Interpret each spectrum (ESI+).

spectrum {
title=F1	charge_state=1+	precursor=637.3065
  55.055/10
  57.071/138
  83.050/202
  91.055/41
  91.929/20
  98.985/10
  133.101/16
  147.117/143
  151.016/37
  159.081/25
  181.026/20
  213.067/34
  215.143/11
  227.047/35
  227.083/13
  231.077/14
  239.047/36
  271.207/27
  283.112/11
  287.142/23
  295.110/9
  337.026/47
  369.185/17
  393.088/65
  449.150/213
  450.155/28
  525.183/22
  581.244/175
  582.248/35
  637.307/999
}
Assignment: Best ion formula, uncertain: C33H51O8P2+. Confidence 0.76. tR 5.2 min.
Assigned peaks: 55.055 = C4H7+ | 57.071 = C4H9+ | 83.050 = C5H7O+ | 91.055 = C7H7+ | 98.985 = H4O4P+ | 133.101 = C10H13+ | 147.117 = C11H15+ | 151.016 = C4H8O4P+ | 159.081 = C11H11O+ | 181.026 = C5H10O5P+ | 213.067 = C10H14O3P+ | 215.143 = C15H19O+ | 227.047 = C10H12O4P+ | 227.083 = C11H16O3P+ | 271.207 = C19H27O+ | 287.142 = C14H24O4P+ | 369.185 = C19H30O5P+ | 393.088 = C15H23O8P2+ | 449.150 = C19H31O8P2+ | 525.183 = C25H35O8P2+ | 581.244 = C29H43O8P2+ | 637.307 = precursor

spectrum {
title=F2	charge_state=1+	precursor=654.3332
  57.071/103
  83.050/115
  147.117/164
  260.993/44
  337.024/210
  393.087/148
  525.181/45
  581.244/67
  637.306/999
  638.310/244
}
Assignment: Tentatively CC(C)(C)c1ccc(OP2(=O)OCC3(CO2)COP(=O)(Oc2ccc(C(C)(C)C)cc2C(C)(C)C)OC3)c(C(C)(C)C)c1 (C33H50O8P2, [M+NH4]+). Confidence 0.63. tR 5.2 min.
Assigned peaks: 57.071 = C4H9+ | 83.050 = C5H7O+ | 147.117 = C11H15+ | 260.993 = C5H11O8P2+ | 393.087 = C15H23O8P2+ | 525.181 = C25H35O8P2+ | 581.244 = C29H43O8P2+ | 637.306 = C33H51O8P2+
Structure candidates for C33H50O8P2 [M+NH4]+, most likely first: 63% CC(C)(C)c1ccc(OP2(=O)OCC3(CO2)COP(=O)(Oc2ccc(C(C)(C)C)cc2C(C)(C)C)OC3)c(C(C)(C)C)c1 | 37% none of these

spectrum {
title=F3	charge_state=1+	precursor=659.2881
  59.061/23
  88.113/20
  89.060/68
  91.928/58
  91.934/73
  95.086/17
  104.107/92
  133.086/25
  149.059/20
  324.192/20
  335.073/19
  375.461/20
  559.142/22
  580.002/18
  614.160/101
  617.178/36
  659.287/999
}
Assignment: Best ion formula, uncertain: C33H50NaO8P2+. Another ion of the same compound would help confirm this. tR 5.2 min.

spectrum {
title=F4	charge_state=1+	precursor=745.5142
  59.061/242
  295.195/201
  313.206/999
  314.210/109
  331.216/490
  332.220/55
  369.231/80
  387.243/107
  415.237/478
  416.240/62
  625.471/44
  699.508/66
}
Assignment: Candidate ion formulas, none certain: C46H69N2O6+ (93% of fragment height). Fragments with one fitting formula: 59.061 C2H7N2+. tR 5.3 min.

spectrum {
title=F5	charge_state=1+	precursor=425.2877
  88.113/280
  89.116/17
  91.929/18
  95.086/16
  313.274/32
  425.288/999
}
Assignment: Fragments with one fitting formula: 95.086 C7H11+, 88.113 C5H14N+. tR 5.3 min.

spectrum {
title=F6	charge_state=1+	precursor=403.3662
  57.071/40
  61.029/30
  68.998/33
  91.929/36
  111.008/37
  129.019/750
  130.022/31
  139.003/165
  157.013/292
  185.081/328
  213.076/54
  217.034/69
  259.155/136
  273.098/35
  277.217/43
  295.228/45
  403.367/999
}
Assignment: Composition C24H48N2NaO+; not identified further. Another ion of the same compound would help confirm this. tR 5.3 min.

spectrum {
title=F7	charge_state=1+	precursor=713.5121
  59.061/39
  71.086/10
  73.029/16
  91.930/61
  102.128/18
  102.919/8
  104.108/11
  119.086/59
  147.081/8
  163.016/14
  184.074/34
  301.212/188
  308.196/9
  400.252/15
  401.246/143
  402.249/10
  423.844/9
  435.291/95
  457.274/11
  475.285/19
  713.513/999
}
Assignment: Fragments with one fitting formula: 104.108 C5H14NO+, 102.128 C6H16N+, 73.029 C3H5O2+, 71.086 C5H11+, 59.061 C2H7N2+. tR 5.3 min.

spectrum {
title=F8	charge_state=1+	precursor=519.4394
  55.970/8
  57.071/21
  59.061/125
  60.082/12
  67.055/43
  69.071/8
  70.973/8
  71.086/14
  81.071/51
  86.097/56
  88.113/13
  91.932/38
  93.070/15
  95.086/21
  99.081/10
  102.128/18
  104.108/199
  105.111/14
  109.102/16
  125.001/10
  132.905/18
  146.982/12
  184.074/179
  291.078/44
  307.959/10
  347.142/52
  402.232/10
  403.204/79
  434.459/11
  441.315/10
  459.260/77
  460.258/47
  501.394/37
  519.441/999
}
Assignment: Fragments with one fitting formula: 104.108 C5H14NO+, 102.128 C6H16N+, 95.086 C7H11+, 93.070 C7H9+, 88.113 C5H14N+, 86.097 C5H12N+, 81.071 C6H9+, 71.086 C5H11+, 67.055 C5H7+, 60.082 C3H10N+, 59.061 C2H7N2+, 57.071 C4H9+. Possible markers: 104.108 (choline). tR 5.3 min.

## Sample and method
Species: Homo sapiens
MS platform: Q-Exactive
Preparation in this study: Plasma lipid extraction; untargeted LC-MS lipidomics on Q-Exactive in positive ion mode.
Clinical group: normal control
Method: positive mode LC-MS, Q-Exactive
Material: plasma
Title: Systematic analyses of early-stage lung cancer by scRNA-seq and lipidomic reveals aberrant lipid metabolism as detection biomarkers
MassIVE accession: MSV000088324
